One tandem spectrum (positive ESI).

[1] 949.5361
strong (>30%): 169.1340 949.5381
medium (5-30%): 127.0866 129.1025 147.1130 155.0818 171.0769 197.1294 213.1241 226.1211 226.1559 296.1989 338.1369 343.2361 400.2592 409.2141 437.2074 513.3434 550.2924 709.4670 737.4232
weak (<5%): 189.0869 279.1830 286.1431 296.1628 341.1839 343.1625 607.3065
Small ions: 169.1340 C9H17N2O+, 155.0818 C7H11N2O2+, 147.1130 C6H15N2O2+, 129.1025 C6H13N2O+, 127.0866 C6H11N2O+. tR 4.0 min.

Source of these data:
Source: Escherichia coli
Instrument: Orbitrap ID-X
This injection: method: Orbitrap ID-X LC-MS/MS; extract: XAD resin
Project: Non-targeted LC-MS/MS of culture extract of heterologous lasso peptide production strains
